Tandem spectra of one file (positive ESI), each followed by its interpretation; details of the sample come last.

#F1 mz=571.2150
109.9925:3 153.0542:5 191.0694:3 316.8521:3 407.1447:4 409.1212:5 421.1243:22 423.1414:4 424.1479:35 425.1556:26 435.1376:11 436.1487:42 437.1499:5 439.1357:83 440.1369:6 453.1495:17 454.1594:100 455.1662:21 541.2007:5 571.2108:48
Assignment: Formula: undetermined. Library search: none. RT 230 s.

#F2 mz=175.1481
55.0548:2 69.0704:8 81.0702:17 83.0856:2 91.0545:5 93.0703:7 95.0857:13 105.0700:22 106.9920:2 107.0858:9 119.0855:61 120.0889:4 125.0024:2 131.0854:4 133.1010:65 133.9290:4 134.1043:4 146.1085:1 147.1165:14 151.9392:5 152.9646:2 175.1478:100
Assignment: Low-mass fragments fit 147.1165 C11H15+, 133.1010 C10H13+, 131.0854 C10H11+, 119.0855 C9H11+, 107.0858 C8H11+, 105.0700 C8H9+, 95.0857 C7H11+, 93.0703 C7H9+, 91.0545 C7H7+, 81.0702 C6H9+, 69.0704 C5H9+. Formula: undetermined. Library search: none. RT 228 s.

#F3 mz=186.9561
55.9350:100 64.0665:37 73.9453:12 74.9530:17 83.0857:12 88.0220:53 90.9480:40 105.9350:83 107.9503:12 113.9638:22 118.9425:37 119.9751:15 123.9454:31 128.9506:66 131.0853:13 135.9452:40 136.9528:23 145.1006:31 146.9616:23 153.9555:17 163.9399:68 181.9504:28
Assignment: Reads as inorganic or metal-containing ion. RT 229 s.

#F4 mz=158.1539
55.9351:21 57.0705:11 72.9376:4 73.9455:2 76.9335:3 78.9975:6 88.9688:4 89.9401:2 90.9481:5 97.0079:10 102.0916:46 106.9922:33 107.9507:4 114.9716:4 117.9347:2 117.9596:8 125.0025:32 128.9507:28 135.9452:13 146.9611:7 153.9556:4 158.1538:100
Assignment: Low-mass fragments fit 102.0916 C5H12NO+, 57.0705 C4H9+. Formula: undetermined. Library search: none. RT 233 s.

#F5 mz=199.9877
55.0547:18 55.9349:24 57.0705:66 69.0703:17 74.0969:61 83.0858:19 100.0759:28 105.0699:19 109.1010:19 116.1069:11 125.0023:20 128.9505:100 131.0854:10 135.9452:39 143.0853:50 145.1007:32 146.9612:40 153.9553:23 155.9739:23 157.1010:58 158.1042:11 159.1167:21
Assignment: Reads as iron adduct ion (FeC5H8N2O3+). RT 228 s.

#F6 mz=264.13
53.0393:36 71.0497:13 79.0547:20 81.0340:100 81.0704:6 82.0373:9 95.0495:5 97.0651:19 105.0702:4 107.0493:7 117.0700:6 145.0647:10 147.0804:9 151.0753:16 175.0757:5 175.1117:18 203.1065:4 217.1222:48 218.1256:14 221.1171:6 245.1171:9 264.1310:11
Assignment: Low-mass fragments fit 53.0393 C4H5+. Formula: undetermined. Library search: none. RT 233 s.

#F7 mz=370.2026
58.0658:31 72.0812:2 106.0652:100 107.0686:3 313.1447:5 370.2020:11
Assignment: Low-mass fragments fit 106.0652 C7H8N+, 58.0658 C3H8N+. Formula: undetermined. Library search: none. RT 230 s.

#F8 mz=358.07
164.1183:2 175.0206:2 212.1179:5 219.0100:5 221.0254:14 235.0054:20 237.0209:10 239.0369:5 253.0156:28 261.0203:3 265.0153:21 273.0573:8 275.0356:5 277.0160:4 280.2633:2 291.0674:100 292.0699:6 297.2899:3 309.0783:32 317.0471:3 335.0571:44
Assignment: Reads as iron adduct ion (FeC15H21NO4Na+). RT 233 s.

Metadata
Sample origin: Euphorbiaceae
Mass spectrometer: Q-Exactive Plus
Study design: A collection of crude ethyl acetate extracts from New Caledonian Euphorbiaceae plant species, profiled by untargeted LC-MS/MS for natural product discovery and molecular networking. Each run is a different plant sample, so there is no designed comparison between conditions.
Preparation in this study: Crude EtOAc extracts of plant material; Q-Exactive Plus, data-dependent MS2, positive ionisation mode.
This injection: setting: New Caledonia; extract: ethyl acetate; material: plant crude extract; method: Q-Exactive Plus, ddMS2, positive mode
Title: New Caledonian Euphorbiaceae part1
Keywords: euphorbiaceae, new-caledonia
